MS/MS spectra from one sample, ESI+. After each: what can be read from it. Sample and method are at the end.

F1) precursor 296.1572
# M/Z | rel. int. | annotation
70.0656 | 0.07 | C4H8N+
72.0811 | 0.06 | C4H10N+
84.0805 | 0.15 | C5H10N+
86.0964 | 0.10 | C5H12N+
104.1070 | 0.31 | C5H14NO+
110.0713 | 0.05 | C5H8N3+
112.0368 | 0.18 | C3H7NNaO2+
120.0805 | 0.36 | C8H10N+
121.0839 | 0.06 | 
136.0753 | 0.10 | C8H10NO+
164.0684 | 0.18 | C7H11NNaO2+
225.1214 | 0.34 | C9H18N2NaO3+
226.1235 | 0.06 | 
296.1571 | 1.00 | precursor
What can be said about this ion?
C12H23N3NaO4+; most likely C12H23N3O4 as [M+Na]+. No structure assigned. (p = 0.82). Retention 0.6 min.

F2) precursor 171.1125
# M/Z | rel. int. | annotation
72.0446 | 0.19 | C3H6NO+
72.0811 | 0.15 | C4H10N+
83.0856 | 0.05 | C6H11+
86.0964 | 1.00 | C5H12N+
89.0709 | 0.29 | C3H9N2O+
89.9400 | 0.05 | 
130.9667 | 0.07 | 
143.1177 | 0.23 | C7H15N2O+
148.9770 | 0.16 | 
Identity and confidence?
C8H15N2O2+; most likely C8H14N2O2 as [M+H]+. No structure assigned. (p = 0.72). Retention 0.5 min.
Candidates for C8H14N2O2 [M+H]+, with the chance of each: 13% 2-methyl-5-propan-2-yl-2,5-dihydropyrazine-3,6-diol, CC1N=C(O)C(C(C)C)N=C1O; 4% 3-(2-methylpropyl)piperazine-2,5-dione, CC(C)CC1NC(=O)CNC1=O; 83% other

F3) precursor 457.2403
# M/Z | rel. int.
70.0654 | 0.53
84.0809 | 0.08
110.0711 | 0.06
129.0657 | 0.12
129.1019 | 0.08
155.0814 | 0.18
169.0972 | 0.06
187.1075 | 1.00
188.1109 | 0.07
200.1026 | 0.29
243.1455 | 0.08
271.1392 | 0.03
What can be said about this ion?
Fragments with one fitting formula: 169.0972 C8H13N2O2+, 155.0814 C7H11N2O2+, 129.1019 C6H13N2O+, 129.0657 C5H9N2O2+, 110.0711 C5H8N3+, 84.0809 C5H10N+, 70.0654 C4H8N+. Commonly read as 70.0654 (proline immonium), though other structures fit. Retention 0.4 min.

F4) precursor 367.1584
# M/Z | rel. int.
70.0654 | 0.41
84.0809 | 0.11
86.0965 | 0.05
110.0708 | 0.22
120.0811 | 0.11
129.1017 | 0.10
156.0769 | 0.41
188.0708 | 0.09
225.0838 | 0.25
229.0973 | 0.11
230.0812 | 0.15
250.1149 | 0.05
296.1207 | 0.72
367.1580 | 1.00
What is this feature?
Fragments with one fitting formula: 120.0811 C8H10N+, 110.0708 C5H8N3+, 86.0965 C5H12N+, 84.0809 C5H10N+, 70.0654 C4H8N+. Commonly read as 120.0811 (phenylalanine immonium), 110.0708 (histidine immonium), 84.0809 (lysine or pipecolate immonium), though other structures fit. Retention 0.5 min.

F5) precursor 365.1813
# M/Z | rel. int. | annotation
70.0654 | 0.43 | C4H8N+
84.0445 | 0.12 | C4H6NO+
84.0808 | 0.41 | C5H10N+
86.0966 | 0.23 | C5H12N+
101.0710 | 0.11 | C4H9N2O+
110.0713 | 0.22 | C5H8N3+
120.0809 | 0.70 | C8H10N+
126.0913 | 0.10 | C7H12NO+
129.1021 | 0.24 | C6H13N2O+
130.0500 | 0.70 | C5H8NO3+
143.1179 | 0.11 | C7H15N2O+
147.0762 | 1.00 | C5H11N2O3+
191.1175 | 0.44 | C11H15N2O+
266.1114 | 0.08 | 
Identity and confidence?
Likely Ala-Phe-Gln, CC(N)C(=O)NC(Cc1ccccc1)C(=O)NC(CCC(N)=O)C(=O)O or a close isomer (C17H24N4O5, [M+H]+). (p = 0.72). Retention 0.6 min.
Candidates for C17H24N4O5 [M+H]+, with the chance of each: 72% Ala-Phe-Gln, CC(N)C(=O)NC(Cc1ccccc1)C(=O)NC(CCC(N)=O)C(=O)O; 8% Phe-Ala-Gln, CC(NC(=O)C(N)Cc1ccccc1)C(=O)NC(CCC(N)=O)C(=O)O; 20% other

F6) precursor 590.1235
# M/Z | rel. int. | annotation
97.0283 | 0.27 | C5H5O2+
112.0504 | 0.20 | C4H6N3O+
136.0617 | 0.06 | C5H6N5+
152.0566 | 1.00 | C5H6N5O+
227.0655 | 0.04 | 
Best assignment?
Ion formula probably C19H25N7O13P+. Class: Purine nucleotides. (p = 0.77). Retention 0.4 min.

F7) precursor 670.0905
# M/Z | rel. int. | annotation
97.0282 | 0.10 | C5H5O2+
112.0504 | 0.58 | C4H6N3O+
152.0566 | 1.00 | C5H6N5O+
227.0649 | 0.03 | 
449.3377 | 0.03 | 
What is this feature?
C19H26N7O16P2+; most likely C19H25N7O16P2 as [M+H]+. No structure assigned. (p = 0.72). Retention 0.7 min.
Candidates for C19H25N7O16P2 [M+H]+, with the chance of each: 39% Nc1nc2c(ncn2C2OC(CO)C(OP(=O)(O)OCC3OC(n4ccc(=O)[nH]c4=O)C(O)C3OP(=O)(O)O)C2O)c(=O)[nH]1; 7% Nc1nc2c(ncn2C2OC(COP(=O)(O)O)C(O)C2OP(=O)(O)OCC2OC(n3ccc(=O)[nH]c3=O)C(O)C2O)c(=O)[nH]1; 5% Nc1nc2c(ncn2C2OC(COP(=O)(O)OC3C(CO)OC(n4ccc(=O)[nH]c4=O)C3O)C(OP(=O)(O)O)C2O)c(=O)[nH]1; 4% Nc1nc2c(ncn2C2OC(COP(=O)(O)O)C(OP(=O)(O)OCC3OC(n4ccc(=O)[nH]c4=O)C(O)C3O)C2O)c(=O)[nH]1; 4% Nc1nc2c(ncn2C2OC(COP(=O)(O)OP(=O)(O)OCC3OC(n4ccc(=O)[nH]c4=O)C(O)C3O)C(O)C2O)c(=O)[nH]1; 41% other

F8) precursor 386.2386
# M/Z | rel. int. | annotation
70.0654 | 0.42 | C4H8N+
84.0808 | 0.37 | C5H10N+
110.0711 | 0.10 | C5H8N3+
112.0505 | 0.40 | C4H6N3O+
129.1021 | 0.68 | C6H13N2O+
134.0268 | 0.31 | 
136.0616 | 0.35 | C5H6N5+
169.0969 | 0.10 | C8H13N2O2+
174.0385 | 1.00 | 
187.1078 | 0.15 | C8H15N2O3+
288.9409 | 0.14 | 
288.9830 | 0.13 | 
306.9919 | 0.10 | 
386.2393 | 0.13 | precursor
Which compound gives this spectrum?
Ion formula probably C17H32N5O5+. (p = 0.54). Retention 0.3 min.

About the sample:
Species: Mus musculus
Instrument: Q Exactive
Preparation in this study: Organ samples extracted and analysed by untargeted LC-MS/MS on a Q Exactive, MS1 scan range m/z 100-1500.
This injection: material: spleen; sex: female
Data set: ABX 3D Mouse Plates 22-28
Repository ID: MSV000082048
